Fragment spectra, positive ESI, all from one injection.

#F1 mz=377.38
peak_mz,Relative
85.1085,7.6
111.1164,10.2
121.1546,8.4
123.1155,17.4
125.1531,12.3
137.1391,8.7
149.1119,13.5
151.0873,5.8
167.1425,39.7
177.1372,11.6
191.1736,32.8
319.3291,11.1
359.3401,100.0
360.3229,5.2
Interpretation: Fragments with one fitting formula: 167.1425 C11H19O+, 111.1164 C8H15+. No confident formula. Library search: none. tR 46.6 min.

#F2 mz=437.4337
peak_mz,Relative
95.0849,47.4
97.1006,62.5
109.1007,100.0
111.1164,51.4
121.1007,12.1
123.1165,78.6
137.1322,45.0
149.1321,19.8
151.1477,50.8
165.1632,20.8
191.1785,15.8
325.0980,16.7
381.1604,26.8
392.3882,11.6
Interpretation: Fragments with one fitting formula: 165.1632 C12H21+, 151.1477 C11H19+, 149.1321 C11H17+, 137.1322 C10H17+, 123.1165 C9H15+, 121.1007 C9H13+, 111.1164 C8H15+, 109.1007 C8H13+, 97.1006 C7H13+, 95.0849 C7H11+. No confident formula. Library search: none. tR 44.9 min.

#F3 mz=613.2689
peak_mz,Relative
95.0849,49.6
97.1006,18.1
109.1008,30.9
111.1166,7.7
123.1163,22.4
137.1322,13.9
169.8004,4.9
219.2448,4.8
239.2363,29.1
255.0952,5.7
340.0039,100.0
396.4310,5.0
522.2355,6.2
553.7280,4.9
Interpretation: Fragments with one fitting formula: 137.1322 C10H17+, 123.1163 C9H15+, 111.1166 C8H15+, 109.1008 C8H13+, 97.1006 C7H13+, 95.0849 C7H11+. No confident formula. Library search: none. tR 47.1 min.

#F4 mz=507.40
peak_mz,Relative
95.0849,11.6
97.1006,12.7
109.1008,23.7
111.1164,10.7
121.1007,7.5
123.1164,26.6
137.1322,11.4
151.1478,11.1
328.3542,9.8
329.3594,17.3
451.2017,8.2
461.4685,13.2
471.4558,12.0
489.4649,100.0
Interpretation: Fragments with one fitting formula: 151.1478 C11H19+, 137.1322 C10H17+, 123.1164 C9H15+, 121.1007 C9H13+, 111.1164 C8H15+, 109.1008 C8H13+, 97.1006 C7H13+, 95.0849 C7H11+. No confident formula. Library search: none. tR 46.8 min.

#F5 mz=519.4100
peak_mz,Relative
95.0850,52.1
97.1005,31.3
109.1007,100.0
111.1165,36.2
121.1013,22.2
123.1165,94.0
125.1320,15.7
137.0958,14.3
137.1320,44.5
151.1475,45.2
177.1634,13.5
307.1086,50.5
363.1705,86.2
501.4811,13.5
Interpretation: Fragments with one fitting formula: 151.1475 C11H19+, 137.1320 C10H17+, 137.0958 C9H13O+, 125.1320 C9H17+, 123.1165 C9H15+, 121.1013 C9H13+, 111.1165 C8H15+, 109.1007 C8H13+, 97.1005 C7H13+, 95.0850 C7H11+. No confident formula. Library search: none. tR 47.6 min.

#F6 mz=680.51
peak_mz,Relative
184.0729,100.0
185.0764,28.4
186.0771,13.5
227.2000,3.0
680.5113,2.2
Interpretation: Ion formula probably C36H73NO8P+. What was isolated is the M+2 isotope of that ion. Confidence 0.57. tR 45.7 min.

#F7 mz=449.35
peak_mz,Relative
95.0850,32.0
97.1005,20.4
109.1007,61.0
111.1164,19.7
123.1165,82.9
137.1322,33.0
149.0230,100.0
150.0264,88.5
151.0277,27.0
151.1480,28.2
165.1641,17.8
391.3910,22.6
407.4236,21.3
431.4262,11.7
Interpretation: Fragments with one fitting formula: 165.1641 C12H21+, 151.1480 C11H19+, 137.1322 C10H17+, 123.1165 C9H15+, 111.1164 C8H15+, 109.1007 C8H13+, 97.1005 C7H13+, 95.0850 C7H11+. No confident formula. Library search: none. tR 44.9 min.

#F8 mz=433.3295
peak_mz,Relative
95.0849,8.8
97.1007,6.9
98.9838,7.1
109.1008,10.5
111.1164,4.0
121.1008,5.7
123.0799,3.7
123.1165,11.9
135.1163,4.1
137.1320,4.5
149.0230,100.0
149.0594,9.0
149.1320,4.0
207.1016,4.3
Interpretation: Fragments with one fitting formula: 123.1165 C9H15+, 121.1008 C9H13+, 109.1008 C8H13+, 97.1007 C7H13+, 95.0849 C7H11+. No confident formula. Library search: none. tR 47.1 min.

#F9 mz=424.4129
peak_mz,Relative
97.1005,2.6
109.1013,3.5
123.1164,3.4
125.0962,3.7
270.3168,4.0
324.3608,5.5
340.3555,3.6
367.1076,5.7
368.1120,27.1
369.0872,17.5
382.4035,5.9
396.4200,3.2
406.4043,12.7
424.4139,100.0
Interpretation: Fragments with one fitting formula: 125.0962 C8H13O+, 123.1164 C9H15+, 109.1013 C8H13+, 97.1005 C7H13+. No confident formula. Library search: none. tR 48.0 min.

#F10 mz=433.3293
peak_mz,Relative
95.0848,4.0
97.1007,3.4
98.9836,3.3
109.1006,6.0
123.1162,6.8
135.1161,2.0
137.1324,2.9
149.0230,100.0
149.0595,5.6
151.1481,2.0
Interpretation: Fragments with one fitting formula: 123.1162 C9H15+, 109.1006 C8H13+. No confident formula. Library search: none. tR 46.0 min.

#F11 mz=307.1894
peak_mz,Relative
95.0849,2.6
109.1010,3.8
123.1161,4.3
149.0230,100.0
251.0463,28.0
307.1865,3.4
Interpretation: No confident formula. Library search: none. tR 44.6 min.

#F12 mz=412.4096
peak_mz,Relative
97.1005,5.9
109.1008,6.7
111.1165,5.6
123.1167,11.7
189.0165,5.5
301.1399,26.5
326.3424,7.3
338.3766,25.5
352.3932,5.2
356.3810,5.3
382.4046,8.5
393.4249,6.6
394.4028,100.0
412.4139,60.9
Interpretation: Fragments with one fitting formula: 123.1167 C9H15+, 111.1165 C8H15+, 109.1008 C8H13+, 97.1005 C7H13+. No confident formula. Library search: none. tR 48.3 min.

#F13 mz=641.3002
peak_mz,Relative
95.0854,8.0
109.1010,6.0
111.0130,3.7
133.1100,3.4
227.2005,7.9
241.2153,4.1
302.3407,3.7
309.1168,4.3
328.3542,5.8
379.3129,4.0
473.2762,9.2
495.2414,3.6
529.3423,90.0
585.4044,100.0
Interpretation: Fragments with one fitting formula: 109.1010 C8H13+, 95.0854 C7H11+. No confident formula. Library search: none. tR 47.5 min.

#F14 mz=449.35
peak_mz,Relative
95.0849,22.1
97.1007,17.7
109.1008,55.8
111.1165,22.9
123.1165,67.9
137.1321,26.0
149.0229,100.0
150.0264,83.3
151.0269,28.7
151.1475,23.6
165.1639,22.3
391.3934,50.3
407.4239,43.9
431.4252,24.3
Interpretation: Fragments with one fitting formula: 165.1639 C12H21+, 151.1475 C11H19+, 137.1321 C10H17+, 123.1165 C9H15+, 111.1165 C8H15+, 109.1008 C8H13+, 97.1007 C7H13+, 95.0849 C7H11+. No confident formula. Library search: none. tR 47.0 min.

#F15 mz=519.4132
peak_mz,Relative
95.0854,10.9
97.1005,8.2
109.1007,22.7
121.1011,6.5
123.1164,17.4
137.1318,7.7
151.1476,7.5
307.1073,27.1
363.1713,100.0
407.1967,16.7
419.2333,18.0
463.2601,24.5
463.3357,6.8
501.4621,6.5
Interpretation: Fragments with one fitting formula: 151.1476 C11H19+, 137.1318 C10H17+, 123.1164 C9H15+, 121.1011 C9H13+, 109.1007 C8H13+, 97.1005 C7H13+, 95.0854 C7H11+. No confident formula. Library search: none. tR 48.5 min.

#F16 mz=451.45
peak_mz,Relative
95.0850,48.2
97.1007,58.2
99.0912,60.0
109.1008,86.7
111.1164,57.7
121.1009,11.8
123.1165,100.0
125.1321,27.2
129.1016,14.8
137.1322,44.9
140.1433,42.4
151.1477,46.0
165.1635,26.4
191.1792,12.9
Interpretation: Fragments with one fitting formula: 165.1635 C12H21+, 151.1477 C11H19+, 140.1433 C9H18N+, 137.1322 C10H17+, 125.1321 C9H17+, 123.1165 C9H15+, 121.1009 C9H13+, 111.1164 C8H15+, 109.1008 C8H13+, 99.0912 C5H11N2+, 97.1007 C7H13+, 95.0850 C7H11+. No confident formula. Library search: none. tR 47.9 min.

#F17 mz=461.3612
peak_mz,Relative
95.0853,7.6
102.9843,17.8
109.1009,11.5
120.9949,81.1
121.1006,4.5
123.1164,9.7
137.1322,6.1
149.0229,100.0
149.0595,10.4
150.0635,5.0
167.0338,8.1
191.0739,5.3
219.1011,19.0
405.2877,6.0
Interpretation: Fragments with one fitting formula: 137.1322 C10H17+, 123.1164 C9H15+, 109.1009 C8H13+, 95.0853 C7H11+. No confident formula. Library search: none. tR 46.9 min.

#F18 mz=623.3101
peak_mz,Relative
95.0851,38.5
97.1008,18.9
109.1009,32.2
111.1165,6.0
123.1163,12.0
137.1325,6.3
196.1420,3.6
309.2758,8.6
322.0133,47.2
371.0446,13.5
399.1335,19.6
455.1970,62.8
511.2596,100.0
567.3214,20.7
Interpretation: Fragments with one fitting formula: 137.1325 C10H17+, 123.1163 C9H15+, 111.1165 C8H15+, 109.1009 C8H13+, 97.1008 C7H13+, 95.0851 C7H11+. No confident formula. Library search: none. tR 46.7 min.

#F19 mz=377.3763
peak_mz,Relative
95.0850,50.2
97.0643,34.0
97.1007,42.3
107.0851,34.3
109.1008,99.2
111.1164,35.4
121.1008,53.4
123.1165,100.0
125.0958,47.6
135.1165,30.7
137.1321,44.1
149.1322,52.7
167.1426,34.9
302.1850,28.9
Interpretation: Fragments with one fitting formula: 167.1426 C11H19O+, 149.1322 C11H17+, 137.1321 C10H17+, 135.1165 C10H15+, 125.0958 C8H13O+, 123.1165 C9H15+, 121.1008 C9H13+, 111.1164 C8H15+, 109.1008 C8H13+, 107.0851 C8H11+, 97.1007 C7H13+, 97.0643 C6H9O+, 95.0850 C7H11+. No confident formula. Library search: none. tR 47.8 min.

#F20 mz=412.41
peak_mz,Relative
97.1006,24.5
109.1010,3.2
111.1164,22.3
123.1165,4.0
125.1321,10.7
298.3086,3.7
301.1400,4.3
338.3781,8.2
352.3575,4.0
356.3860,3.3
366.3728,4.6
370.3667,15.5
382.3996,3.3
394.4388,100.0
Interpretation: Fragments with one fitting formula: 125.1321 C9H17+, 111.1164 C8H15+, 97.1006 C7H13+. No confident formula. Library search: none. tR 46.2 min.

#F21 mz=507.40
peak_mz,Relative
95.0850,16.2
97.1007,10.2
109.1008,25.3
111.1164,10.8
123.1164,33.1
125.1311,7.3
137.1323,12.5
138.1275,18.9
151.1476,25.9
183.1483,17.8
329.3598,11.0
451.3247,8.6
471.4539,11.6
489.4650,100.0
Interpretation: Fragments with one fitting formula: 151.1476 C11H19+, 138.1275 C9H16N+, 137.1323 C10H17+, 123.1164 C9H15+, 111.1164 C8H15+, 109.1008 C8H13+, 97.1007 C7H13+, 95.0850 C7H11+. No confident formula. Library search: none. tR 44.7 min.

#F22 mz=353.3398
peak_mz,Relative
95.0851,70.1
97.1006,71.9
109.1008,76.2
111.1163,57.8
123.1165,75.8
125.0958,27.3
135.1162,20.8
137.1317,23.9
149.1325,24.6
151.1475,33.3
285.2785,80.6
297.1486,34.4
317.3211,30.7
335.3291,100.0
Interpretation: Fragments with one fitting formula: 151.1475 C11H19+, 149.1325 C11H17+, 137.1317 C10H17+, 135.1162 C10H15+, 125.0958 C8H13O+, 123.1165 C9H15+, 111.1163 C8H15+, 109.1008 C8H13+, 97.1006 C7H13+, 95.0851 C7H11+. No confident formula. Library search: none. tR 44.9 min.

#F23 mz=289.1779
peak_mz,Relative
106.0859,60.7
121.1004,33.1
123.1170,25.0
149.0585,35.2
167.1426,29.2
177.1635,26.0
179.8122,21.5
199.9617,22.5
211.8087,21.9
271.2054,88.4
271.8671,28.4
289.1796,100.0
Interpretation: Fragments with one fitting formula: 167.1426 C11H19O+, 123.1170 C9H15+, 121.1004 C9H13+. No confident formula. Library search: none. tR 46.1 min.

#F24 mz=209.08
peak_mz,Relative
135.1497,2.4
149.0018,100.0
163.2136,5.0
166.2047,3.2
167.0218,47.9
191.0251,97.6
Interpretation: Probably not a sample metabolite as such: calcium adduct ion, CaC5H17N2O4+. Confidence 0.75. tR 45.5 min.

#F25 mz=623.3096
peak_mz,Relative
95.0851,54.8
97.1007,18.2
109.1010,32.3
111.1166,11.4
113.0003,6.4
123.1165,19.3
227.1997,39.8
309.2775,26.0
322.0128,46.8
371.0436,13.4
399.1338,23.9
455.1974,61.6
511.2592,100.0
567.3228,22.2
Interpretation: Fragments with one fitting formula: 123.1165 C9H15+, 111.1166 C8H15+, 109.1010 C8H13+, 97.1007 C7H13+, 95.0851 C7H11+. No confident formula. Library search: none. tR 45.6 min.

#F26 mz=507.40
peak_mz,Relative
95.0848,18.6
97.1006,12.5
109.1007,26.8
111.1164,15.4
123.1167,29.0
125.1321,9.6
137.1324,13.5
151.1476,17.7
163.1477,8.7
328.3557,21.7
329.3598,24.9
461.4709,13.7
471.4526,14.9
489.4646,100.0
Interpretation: Fragments with one fitting formula: 163.1477 C12H19+, 151.1476 C11H19+, 137.1324 C10H17+, 125.1321 C9H17+, 123.1167 C9H15+, 111.1164 C8H15+, 109.1007 C8H13+, 97.1006 C7H13+, 95.0848 C7H11+. No confident formula. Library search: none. tR 45.7 min.

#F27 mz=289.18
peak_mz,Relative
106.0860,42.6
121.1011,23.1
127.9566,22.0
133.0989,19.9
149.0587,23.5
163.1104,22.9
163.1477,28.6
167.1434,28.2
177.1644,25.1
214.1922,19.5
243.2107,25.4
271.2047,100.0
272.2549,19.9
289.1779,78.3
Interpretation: Fragments with one fitting formula: 167.1434 C11H19O+, 163.1477 C12H19+, 121.1011 C9H13+. No confident formula. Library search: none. tR 45.0 min.

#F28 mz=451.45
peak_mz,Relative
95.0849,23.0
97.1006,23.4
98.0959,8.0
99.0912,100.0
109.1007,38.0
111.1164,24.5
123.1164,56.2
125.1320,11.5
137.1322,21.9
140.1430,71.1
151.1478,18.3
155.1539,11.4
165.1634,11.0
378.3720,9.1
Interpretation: Fragments with one fitting formula: 165.1634 C12H21+, 155.1539 C9H19N2+, 151.1478 C11H19+, 140.1430 C9H18N+, 137.1322 C10H17+, 125.1320 C9H17+, 123.1164 C9H15+, 111.1164 C8H15+, 109.1007 C8H13+, 99.0912 C5H11N2+, 98.0959 C6H12N+, 97.1006 C7H13+, 95.0849 C7H11+. No confident formula. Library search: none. tR 46.8 min.

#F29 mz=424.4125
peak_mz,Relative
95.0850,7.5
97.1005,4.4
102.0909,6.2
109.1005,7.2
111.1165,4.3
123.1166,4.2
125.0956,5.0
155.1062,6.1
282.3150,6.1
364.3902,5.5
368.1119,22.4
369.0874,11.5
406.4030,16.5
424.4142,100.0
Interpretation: Fragments with one fitting formula: 155.1062 C9H15O2+, 125.0956 C8H13O+, 123.1166 C9H15+, 111.1165 C8H15+, 109.1005 C8H13+, 102.0909 C5H12NO+, 97.1005 C7H13+, 95.0850 C7H11+. No confident formula. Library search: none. tR 47.0 min.

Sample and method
Source: Homo sapiens
Mass spectrometer: LTQ Orbitrap Velos
Study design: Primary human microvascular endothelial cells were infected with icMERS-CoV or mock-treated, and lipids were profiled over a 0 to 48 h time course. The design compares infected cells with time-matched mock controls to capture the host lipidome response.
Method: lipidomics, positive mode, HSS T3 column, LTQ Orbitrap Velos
Extract: MPLEx chloroform phase (lipids)
Time: 36 h
Material: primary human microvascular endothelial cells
Treatment: mock infection
Project: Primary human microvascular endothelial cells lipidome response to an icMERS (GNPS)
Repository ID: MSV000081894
